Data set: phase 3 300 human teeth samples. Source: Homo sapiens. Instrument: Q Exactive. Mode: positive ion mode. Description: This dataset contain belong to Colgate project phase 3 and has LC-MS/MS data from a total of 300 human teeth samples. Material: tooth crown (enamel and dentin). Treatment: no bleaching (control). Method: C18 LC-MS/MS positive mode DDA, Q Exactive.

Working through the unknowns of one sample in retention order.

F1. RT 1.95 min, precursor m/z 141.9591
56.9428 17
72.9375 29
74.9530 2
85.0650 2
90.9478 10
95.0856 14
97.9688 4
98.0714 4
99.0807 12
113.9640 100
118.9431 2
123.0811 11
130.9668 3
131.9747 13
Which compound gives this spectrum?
Probably not a sample metabolite as such: iron adduct ion, FeC3H4NO2+. Confidence 0.97.

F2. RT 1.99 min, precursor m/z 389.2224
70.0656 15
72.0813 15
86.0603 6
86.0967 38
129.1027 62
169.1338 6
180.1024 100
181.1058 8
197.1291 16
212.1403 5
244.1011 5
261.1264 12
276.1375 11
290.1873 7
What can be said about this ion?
Ranked ion formulas (unconfirmed): C17H33N4O4S+ (95% of fragment height). By mass alone: 129.1027 C6H13N2O+, 86.0967 C5H12N+, 86.0603 C4H8NO+, 72.0813 C4H10N+, 70.0656 C4H8N+. Possible markers: 86.0967 (leucine or isoleucine immonium), 70.0656 (proline immonium).

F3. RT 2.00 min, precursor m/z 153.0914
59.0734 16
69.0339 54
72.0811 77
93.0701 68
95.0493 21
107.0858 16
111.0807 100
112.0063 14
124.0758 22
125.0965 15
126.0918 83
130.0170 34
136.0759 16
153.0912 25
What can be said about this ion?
The ion is C9H13O2+.

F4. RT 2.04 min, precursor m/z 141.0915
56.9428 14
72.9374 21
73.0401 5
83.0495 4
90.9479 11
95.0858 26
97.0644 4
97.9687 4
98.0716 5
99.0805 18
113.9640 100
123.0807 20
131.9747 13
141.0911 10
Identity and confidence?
C8H13O2+; most likely C8H12O2 as [M+H]+. No structure assigned. Some main peaks are unassigned, so the spectrum may be mixed.

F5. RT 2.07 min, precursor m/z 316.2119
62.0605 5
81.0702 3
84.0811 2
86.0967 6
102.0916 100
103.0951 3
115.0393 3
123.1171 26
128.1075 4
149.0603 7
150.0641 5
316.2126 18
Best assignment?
C16H30NO5+; most likely C16H29NO5 as [M+H]+. No structure assigned. Likely class: Fatty Acyls. Confidence 0.90.
Assigned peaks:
  316.2126 precursor
  149.0603 C9H9O2+
  128.1075 C7H14NO+
  123.1171 C9H15+
  102.0916 C5H12NO+
  86.0967 C5H12N+
  62.0605 C2H8NO+
Candidates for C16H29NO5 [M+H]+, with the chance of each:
  0.11 COC(=O)CCC(=O)OCCN1C(C)(C)CC(O)CC1(C)C
  0.03 CC1(C)CC(OC(=O)CCCC(=O)O)CC(C)(C)N1CCO (in silico)
  0.03 COC(=O)CCC(=O)OC1CC(C)(C)N(CCO)C(C)(C)C1 (in silico)
  0.83 other

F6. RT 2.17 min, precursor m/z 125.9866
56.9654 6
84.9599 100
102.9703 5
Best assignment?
Probably not a sample metabolite as such: calcium adduct ion, CaC3H4NO2+. Confidence 0.65.

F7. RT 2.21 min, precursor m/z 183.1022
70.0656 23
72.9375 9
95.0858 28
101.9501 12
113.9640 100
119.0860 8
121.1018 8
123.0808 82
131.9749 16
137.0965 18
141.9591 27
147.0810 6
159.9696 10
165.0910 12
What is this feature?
Neutral losses: H2O to 165.0910, CH2O2 to 137.0965. By mass alone: 137.0965 C9H13O+, 121.1018 C9H13+, 119.0860 C9H11+, 95.0858 C7H11+.

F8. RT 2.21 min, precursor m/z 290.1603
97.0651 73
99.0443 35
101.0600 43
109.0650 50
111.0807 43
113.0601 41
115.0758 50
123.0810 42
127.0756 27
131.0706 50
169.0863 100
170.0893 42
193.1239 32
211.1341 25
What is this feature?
C13H24NO6+; most likely C13H20O6 as [M+NH4]+. No structure assigned. Confidence 0.84.
Assigned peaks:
  211.1341 C12H19O3+ (loss of CH5NO3)
  193.1239 C12H17O2+ (loss of CH7NO4)
  169.0863 C9H13O3+
  131.0706 C6H11O3+
  127.0756 C7H11O2+
  115.0758 C6H11O2+
  113.0601 C6H9O2+
  111.0807 C7H11O+
  109.0650 C7H9O+
  101.0600 C5H9O2+
  99.0443 C5H7O2+
  97.0651 C6H9O+

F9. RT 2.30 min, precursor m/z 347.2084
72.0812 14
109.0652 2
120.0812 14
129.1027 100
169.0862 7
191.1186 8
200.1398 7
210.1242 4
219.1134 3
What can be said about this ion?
Ranked ion formulas (unconfirmed): C18H27N4O3+ (96% of fragment height). If right, neutral C18H26N4O3, [M+H]+. Assuming C18H27N4O3+: fragment formulas: 210.1242 C10H16N3O2+, 200.1398 C9H18N3O2+, 191.1186 C11H15N2O+, 169.0862 C9H13O3+, 129.1027 C6H13N2O+, 120.0812 C8H10N+, 72.0812 C4H10N+.

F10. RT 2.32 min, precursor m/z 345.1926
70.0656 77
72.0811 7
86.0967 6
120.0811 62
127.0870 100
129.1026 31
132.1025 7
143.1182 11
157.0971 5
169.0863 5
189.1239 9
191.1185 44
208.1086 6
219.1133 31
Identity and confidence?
Best ion formula, uncertain: C18H25N4O3+. This ion alone may not settle the call. Confidence 0.68.
Assigned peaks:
  219.1133 C12H15N2O2+
  208.1086 C10H14N3O2+
  191.1185 C11H15N2O+
  189.1239 C8H17N2O3+
  169.0863 C9H13O3+
  157.0971 C7H13N2O2+
  143.1182 C7H15N2O+
  132.1025 C6H14NO2+
  129.1026 C6H13N2O+
  127.0870 C6H11N2O+
  120.0811 C8H10N+
  86.0967 C5H12N+
  72.0811 C4H10N+
  70.0656 C4H8N+

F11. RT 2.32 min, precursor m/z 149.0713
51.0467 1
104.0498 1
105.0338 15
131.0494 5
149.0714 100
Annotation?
C8H9N2O+; most likely C8H8N2O as [M+H]+. No structure assigned. Confidence 0.89.
Assigned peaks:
  149.0714 precursor
  105.0338 C7H5O+ (loss of CH4N2)
  104.0498 C7H6N+ (loss of CH3NO)
Candidates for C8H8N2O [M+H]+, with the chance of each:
  0.18 8,8a-dihydro-3H-quinazolin-4-one, O=C1NC=NC2CC=CC=C12
  0.09 4-(furan-2-yl)-1,4-dihydropyrimidine, C1=CC(c2ccco2)N=CN1
  0.07 2-amino-1H-indol-6-ol, Nc1cc2ccc(O)cc2[nH]1
  0.03 N-(methylideneamino)benzamide, C=NNC(=O)c1ccccc1
  0.63 other

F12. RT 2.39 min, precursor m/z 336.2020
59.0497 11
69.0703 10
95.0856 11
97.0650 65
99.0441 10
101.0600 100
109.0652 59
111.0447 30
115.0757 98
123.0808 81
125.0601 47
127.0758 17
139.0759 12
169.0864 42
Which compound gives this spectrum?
C15H30NO7+; most likely C15H26O7 as [M+NH4]+. No structure assigned. Confidence 0.87.
Assigned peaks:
  169.0864 C9H13O3+
  139.0759 C8H11O2+
  127.0758 C7H11O2+
  125.0601 C7H9O2+
  115.0757 C6H11O2+
  111.0447 C6H7O2+
  109.0652 C7H9O+
  101.0600 C5H9O2+
  99.0441 C5H7O2+
  97.0650 C6H9O+
  95.0856 C7H11+
  69.0703 C5H9+
  59.0497 C3H7O+

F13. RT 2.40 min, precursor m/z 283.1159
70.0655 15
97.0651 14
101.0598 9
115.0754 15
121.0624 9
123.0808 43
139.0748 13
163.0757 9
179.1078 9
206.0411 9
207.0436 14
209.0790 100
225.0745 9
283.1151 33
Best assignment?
By mass alone: 97.0651 C6H9O+, 70.0655 C4H8N+. Possible markers: 70.0655 (proline immonium).

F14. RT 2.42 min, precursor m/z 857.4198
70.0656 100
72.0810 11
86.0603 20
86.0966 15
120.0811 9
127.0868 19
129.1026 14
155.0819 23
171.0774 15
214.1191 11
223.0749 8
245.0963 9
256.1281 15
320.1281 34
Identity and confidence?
By mass alone: 155.0819 C7H11N2O2+, 129.1026 C6H13N2O+, 120.0811 C8H10N+, 86.0966 C5H12N+, 86.0603 C4H8NO+, 72.0810 C4H10N+, 70.0656 C4H8N+. Possible markers: 86.0966 (leucine or isoleucine immonium), 70.0656 (proline immonium).

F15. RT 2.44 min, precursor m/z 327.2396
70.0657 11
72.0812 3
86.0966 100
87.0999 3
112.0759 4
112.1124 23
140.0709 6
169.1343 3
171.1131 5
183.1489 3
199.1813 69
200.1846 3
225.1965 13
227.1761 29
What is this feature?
Best ion formula, uncertain: C16H31N4O3+. Confidence 0.76.
Assigned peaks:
  227.1761 C12H23N2O2+
  225.1965 C13H25N2O+
  199.1813 C11H23N2O+
  171.1131 C8H15N2O2+
  140.0709 C7H10NO2+
  112.1124 C7H14N+
  112.0759 C6H10NO+
  86.0966 C5H12N+
  70.0657 C4H8N+

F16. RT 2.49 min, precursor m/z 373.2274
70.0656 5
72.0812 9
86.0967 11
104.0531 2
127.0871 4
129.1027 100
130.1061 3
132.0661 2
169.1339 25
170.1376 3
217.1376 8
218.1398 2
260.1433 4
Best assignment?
Ranked ion formulas (unconfirmed): C25H29N2O+ (65% of fragment height). By mass alone: 129.1027 C6H13N2O+, 86.0967 C5H12N+, 72.0812 C4H10N+, 70.0656 C4H8N+.

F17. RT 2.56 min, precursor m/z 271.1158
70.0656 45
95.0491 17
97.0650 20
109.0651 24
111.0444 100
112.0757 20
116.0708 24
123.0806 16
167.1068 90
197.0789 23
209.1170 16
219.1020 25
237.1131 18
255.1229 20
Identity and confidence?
By mass alone: 116.0708 C5H10NO2+, 109.0651 C7H9O+, 70.0656 C4H8N+. Possible markers: 70.0656 (proline immonium).

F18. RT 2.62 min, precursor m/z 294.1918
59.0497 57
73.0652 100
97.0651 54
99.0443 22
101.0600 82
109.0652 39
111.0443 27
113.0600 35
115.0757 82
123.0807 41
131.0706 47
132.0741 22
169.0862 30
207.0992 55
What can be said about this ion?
Best ion formula, uncertain: C13H28NO6+. Confidence 0.54.
Assigned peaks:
  131.0706 C6H11O3+
  115.0757 C6H11O2+
  113.0600 C6H9O2+
  111.0443 C6H7O2+
  109.0652 C7H9O+
  101.0600 C5H9O2+
  99.0443 C5H7O2+
  97.0651 C6H9O+
  73.0652 C4H9O+
  59.0497 C3H7O+

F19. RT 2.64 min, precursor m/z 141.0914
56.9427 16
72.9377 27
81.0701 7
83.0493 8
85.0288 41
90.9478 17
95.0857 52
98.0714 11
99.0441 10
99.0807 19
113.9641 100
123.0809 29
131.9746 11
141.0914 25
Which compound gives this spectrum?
C8H13O2+; most likely C8H12O2 as [M+H]+. No structure assigned.

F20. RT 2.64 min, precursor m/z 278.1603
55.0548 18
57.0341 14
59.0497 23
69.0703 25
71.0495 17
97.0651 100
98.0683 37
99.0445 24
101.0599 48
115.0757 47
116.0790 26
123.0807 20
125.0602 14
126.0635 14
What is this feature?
C12H24NO6+; most likely C12H20O6 as [M+NH4]+. No structure assigned. Confidence 0.86.
Assigned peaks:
  125.0602 C7H9O2+
  115.0757 C6H11O2+
  101.0599 C5H9O2+
  99.0445 C5H7O2+
  97.0651 C6H9O+
  71.0495 C4H7O+
  69.0703 C5H9+
  59.0497 C3H7O+
  57.0341 C3H5O+
  55.0548 C4H7+

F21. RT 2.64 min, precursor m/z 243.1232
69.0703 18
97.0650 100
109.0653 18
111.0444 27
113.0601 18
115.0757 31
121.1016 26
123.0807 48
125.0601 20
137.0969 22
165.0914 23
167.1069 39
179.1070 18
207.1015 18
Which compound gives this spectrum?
C12H19O5+; most likely C12H18O5 as [M+H]+. No structure assigned. Confidence 0.86.
Assigned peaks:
  207.1015 C12H15O3+ (loss of 2 H2O)
  179.1070 C11H15O2+ (loss of CH2O2 + H2O)
  167.1069 C10H15O2+ (loss of C2H4O3)
  165.0914 C10H13O2+ (loss of C2H6O3)
  137.0969 C9H13O+
  125.0601 C7H9O2+
  121.1016 C9H13+
  115.0757 C6H11O2+
  113.0601 C6H9O2+
  111.0444 C6H7O2+
  109.0653 C7H9O+
  97.0650 C6H9O+
  69.0703 C5H9+

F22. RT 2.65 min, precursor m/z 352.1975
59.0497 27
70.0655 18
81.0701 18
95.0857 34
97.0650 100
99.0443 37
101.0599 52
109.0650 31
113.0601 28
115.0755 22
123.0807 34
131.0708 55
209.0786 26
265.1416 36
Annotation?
C15H30NO8+; most likely C15H26O8 as [M+NH4]+. No structure assigned. Confidence 0.89.
Assigned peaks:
  131.0708 C6H11O3+
  115.0755 C6H11O2+
  113.0601 C6H9O2+
  109.0650 C7H9O+
  101.0599 C5H9O2+
  99.0443 C5H7O2+
  97.0650 C6H9O+
  95.0857 C7H11+
  81.0701 C6H9+
  59.0497 C3H7O+

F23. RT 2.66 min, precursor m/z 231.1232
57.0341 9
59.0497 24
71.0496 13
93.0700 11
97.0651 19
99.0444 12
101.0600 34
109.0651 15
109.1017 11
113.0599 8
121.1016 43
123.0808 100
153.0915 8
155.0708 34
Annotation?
C11H19O5+; most likely C11H18O5 as [M+H]+. No structure assigned. Confidence 0.75.
Assigned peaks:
  155.0708 C8H11O3+ (loss of C3H8O2)
  153.0915 C9H13O2+ (loss of C2H6O3)
  121.1016 C9H13+
  113.0599 C6H9O2+
  109.1017 C8H13+
  109.0651 C7H9O+
  101.0600 C5H9O2+
  99.0444 C5H7O2+
  97.0651 C6H9O+
  93.0700 C7H9+
  71.0496 C4H7O+
  59.0497 C3H7O+
  57.0341 C3H5O+

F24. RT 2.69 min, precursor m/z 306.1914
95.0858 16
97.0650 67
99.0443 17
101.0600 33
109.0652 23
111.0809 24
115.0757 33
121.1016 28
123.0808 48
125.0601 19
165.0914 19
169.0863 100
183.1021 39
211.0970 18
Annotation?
The ion is C14H28NO6+. This ion alone may not settle the call. Confidence 0.95.
Assigned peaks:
  211.0970 C11H15O4+ (loss of C3H13NO2)
  165.0914 C10H13O2+
  125.0601 C7H9O2+
  121.1016 C9H13+
  115.0757 C6H11O2+
  111.0809 C7H11O+
  109.0652 C7H9O+
  101.0600 C5H9O2+
  99.0443 C5H7O2+
  97.0650 C6H9O+
  95.0858 C7H11+

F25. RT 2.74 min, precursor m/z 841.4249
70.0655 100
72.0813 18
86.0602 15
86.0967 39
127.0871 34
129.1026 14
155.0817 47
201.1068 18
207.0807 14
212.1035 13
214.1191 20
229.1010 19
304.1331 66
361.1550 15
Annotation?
By mass alone: 129.1026 C6H13N2O+, 127.0871 C6H11N2O+, 86.0967 C5H12N+, 86.0602 C4H8NO+, 72.0813 C4H10N+, 70.0655 C4H8N+. Possible markers: 86.0967 (leucine or isoleucine immonium), 70.0655 (proline immonium).

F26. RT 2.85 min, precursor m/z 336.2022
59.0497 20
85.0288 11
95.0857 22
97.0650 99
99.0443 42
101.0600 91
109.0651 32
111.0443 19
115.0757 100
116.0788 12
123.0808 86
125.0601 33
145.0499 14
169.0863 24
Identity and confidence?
C15H30NO7+; most likely C15H26O7 as [M+NH4]+. No structure assigned. Confidence 0.88.
Assigned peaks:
  169.0863 C9H13O3+
  145.0499 C6H9O4+
  125.0601 C7H9O2+
  115.0757 C6H11O2+
  111.0443 C6H7O2+
  109.0651 C7H9O+
  101.0600 C5H9O2+
  99.0443 C5H7O2+
  97.0650 C6H9O+
  95.0857 C7H11+
  85.0288 C4H5O2+
  59.0497 C3H7O+

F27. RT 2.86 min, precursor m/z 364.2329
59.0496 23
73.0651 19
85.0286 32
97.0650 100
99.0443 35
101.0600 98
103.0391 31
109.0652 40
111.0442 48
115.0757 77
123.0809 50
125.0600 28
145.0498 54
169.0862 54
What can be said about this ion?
C17H34NO7+; most likely C17H30O7 as [M+NH4]+. No structure assigned. Confidence 0.89.
Assigned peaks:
  169.0862 C9H13O3+
  145.0498 C6H9O4+
  125.0600 C7H9O2+
  115.0757 C6H11O2+
  111.0442 C6H7O2+
  109.0652 C7H9O+
  103.0391 C4H7O3+
  101.0600 C5H9O2+
  99.0443 C5H7O2+
  97.0650 C6H9O+
  85.0286 C4H5O2+
  73.0651 C4H9O+
  59.0496 C3H7O+

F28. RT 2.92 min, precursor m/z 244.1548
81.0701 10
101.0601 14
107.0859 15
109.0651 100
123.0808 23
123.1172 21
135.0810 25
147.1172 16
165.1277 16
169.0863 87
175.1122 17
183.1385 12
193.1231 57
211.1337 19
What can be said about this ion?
C12H22NO4+; most likely C12H18O4 as [M+NH4]+. No structure assigned. Confidence 0.89.
Assigned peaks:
  183.1385 C11H19O2+ (loss of CH3NO2)
  169.0863 C9H13O3+ (loss of C3H9NO)
  165.1277 C11H17O+ (loss of CH5NO3)
  147.1172 C11H15+ (loss of CH7NO4)
  135.0810 C9H11O+
  123.1172 C9H15+
  109.0651 C7H9O+
  107.0859 C8H11+
  101.0601 C5H9O2+
  81.0701 C6H9+

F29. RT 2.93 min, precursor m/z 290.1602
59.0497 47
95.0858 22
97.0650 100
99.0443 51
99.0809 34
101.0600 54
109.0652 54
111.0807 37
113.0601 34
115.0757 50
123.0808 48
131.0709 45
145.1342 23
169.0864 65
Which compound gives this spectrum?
C13H24NO6+; most likely C13H20O6 as [M+NH4]+. No structure assigned. Confidence 0.83.
Assigned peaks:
  169.0864 C9H13O3+
  131.0709 C6H11O3+
  115.0757 C6H11O2+
  113.0601 C6H9O2+
  111.0807 C7H11O+
  109.0652 C7H9O+
  101.0600 C5H9O2+
  99.0809 C6H11O+
  99.0443 C5H7O2+
  97.0650 C6H9O+
  95.0858 C7H11+
  59.0497 C3H7O+
